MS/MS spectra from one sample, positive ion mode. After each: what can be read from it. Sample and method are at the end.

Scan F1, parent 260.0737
260.0741 (96, C14H14NO2S+ precursor), 254.7921 (5), 245.0507 (100, C13H11NO2S+•), 228.0480 (22, C13H10NOS+), 135.1331 (5), 83.1007 (3), 62.9822 (5), 59.9242 (3), 56.0756 (3)
Identity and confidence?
Tentative composition C14H14NO2S+. RT = 363 s

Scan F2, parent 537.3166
281.0780 (11, C10H18O7P+), 274.9604 (2), 155.0103 (12, C3H8O5P+), 145.0859 (100, C7H13O3+), 98.9845 (3), 95.0855 (5, C7H11+), 89.0599 (3), 71.0494 (10, C4H7O+), 57.0341 (3)
What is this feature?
Tentative composition C26H50O9P+. RT = 423 s

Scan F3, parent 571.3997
219.1753 (6, C15H23O+), 218.7736 (4), 203.1791 (5, C15H23+), 201.1645 (4, C15H21+), 189.1641 (7, C14H21+), 187.1485 (6, C14H19+), 180.1439 (4), 177.1639 (21, C13H21+), 175.1481 (6, C13H19+), 161.1330 (7, C12H17+), 159.1179 (4), 145.0497 (16, C6H9O4+), 127.0389 (100, C6H7O3+), 121.1015 (8, C9H13+), 109.1012 (8, C8H13+), 107.0860 (6, C8H11+), 101.0233 (7, C4H5O3+), 95.0858 (17, C7H11+), 90.9769 (5), 85.0287 (7, C4H5O2+), 81.0703 (4), 71.0131 (7, C3H3O2+)
Annotation?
Tentative composition C35H55O6+. RT = 430 s

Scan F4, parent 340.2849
340.2851 (100, C20H38NO3+ precursor), 298.2740 (22, C18H36NO2+), 280.2629 (16, C18H34NO+), 263.2349 (5), 236.0977 (4), 233.1857 (4), 194.9681 (4), 175.1486 (4, C13H19+), 174.1410 (4, C13H18+•), 147.1173 (4, C11H15+), 142.1591 (6, C9H20N+), 141.9833 (8), 139.9881 (20), 123.1168 (4, C9H15+), 116.9725 (5), 111.1170 (6, C8H15+), 109.1012 (17, C8H13+), 107.0859 (6, C8H11+), 97.1012 (16, C7H13+), 95.0854 (10, C7H11+), 83.0857 (16, C6H11+), 81.0701 (7, C6H9+), 80.9481 (4), 69.0702 (8, C5H9+), 67.0548 (5, C5H7+), 60.0449 (27, C2H6NO+), 57.0703 (4, C4H9+), 55.0547 (5, C4H7+)
What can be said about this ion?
Tentative composition C20H38NO3+. RT = 431 s

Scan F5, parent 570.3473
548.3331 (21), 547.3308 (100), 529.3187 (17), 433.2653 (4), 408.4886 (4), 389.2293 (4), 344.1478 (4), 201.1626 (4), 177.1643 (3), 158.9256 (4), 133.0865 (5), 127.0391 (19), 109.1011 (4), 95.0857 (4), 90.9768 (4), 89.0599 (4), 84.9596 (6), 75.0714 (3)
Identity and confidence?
Fragments with one fitting formula: 133.0865 C6H13O3+, 127.0391 C6H7O3+. Formula: undetermined. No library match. RT = 436 s

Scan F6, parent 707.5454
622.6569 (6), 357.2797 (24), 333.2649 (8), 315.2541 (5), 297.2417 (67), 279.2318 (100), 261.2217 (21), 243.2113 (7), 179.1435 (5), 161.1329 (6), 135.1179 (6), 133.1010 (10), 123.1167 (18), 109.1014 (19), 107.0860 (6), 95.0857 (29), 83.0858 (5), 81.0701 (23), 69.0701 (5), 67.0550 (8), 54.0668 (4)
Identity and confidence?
Candidate ion formulas, none certain: C42H75O8+, score 0.86. Top candidate: [M+H]+ of C42H74O8. Under C42H75O8+: peaks explained: 357.2797 C24H37O2+, 333.2649 C18H37O5+, 315.2541 C18H35O4+, 297.2417 C18H33O3+, 279.2318 C18H31O2+, 261.2217 C18H29O+, 243.2113 C18H27+, 179.1435 C12H19O+, 161.1329 C12H17+, 133.1010 C10H13+, 123.1167 C9H15+, 109.1014 C8H13+, 107.0860 C8H11+, 95.0857 C7H11+, 83.0858 C6H11+, 81.0701 C6H9+, 69.0701 C5H9+, 67.0550 C5H7+. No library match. RT = 439 s

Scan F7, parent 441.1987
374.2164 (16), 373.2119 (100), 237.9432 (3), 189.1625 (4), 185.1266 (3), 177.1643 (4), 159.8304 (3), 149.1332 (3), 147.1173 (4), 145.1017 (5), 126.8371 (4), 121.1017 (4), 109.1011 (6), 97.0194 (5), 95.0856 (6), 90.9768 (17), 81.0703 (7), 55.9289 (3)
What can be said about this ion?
Fragments with one fitting formula: 145.1017 C11H13+, 109.1011 C8H13+, 95.0856 C7H11+, 81.0703 C6H9+. Formula: undetermined. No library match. RT = 463 s

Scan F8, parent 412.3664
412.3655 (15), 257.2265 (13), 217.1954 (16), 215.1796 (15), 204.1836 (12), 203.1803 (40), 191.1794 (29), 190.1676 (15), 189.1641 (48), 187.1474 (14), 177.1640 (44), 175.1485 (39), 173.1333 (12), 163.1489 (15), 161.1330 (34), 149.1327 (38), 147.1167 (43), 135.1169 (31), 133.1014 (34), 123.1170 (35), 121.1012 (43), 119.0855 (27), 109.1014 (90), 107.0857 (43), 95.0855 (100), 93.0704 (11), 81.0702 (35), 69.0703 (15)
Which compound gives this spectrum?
Ion formula C29H47O+; adduct and structure open. What was isolated is the M+1 isotope of that ion. RT = 479 s

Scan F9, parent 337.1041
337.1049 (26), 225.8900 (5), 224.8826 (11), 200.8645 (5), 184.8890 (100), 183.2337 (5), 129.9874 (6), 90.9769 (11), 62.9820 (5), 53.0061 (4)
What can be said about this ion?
Ion formula C18H18NaO5+; adduct and structure open. This ion alone may not settle the call. Much of the strong signal is not assigned to this ion. RT = 548 s

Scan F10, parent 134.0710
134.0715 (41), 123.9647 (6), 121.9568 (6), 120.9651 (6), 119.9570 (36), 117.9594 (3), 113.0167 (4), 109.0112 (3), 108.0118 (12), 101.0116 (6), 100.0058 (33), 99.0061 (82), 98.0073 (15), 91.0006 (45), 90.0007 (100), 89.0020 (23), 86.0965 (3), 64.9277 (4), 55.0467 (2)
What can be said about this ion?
Tentative composition C7H8N3+. A better scan would help confirm this. Much of the strong signal is not assigned to this ion. RT = 551 s
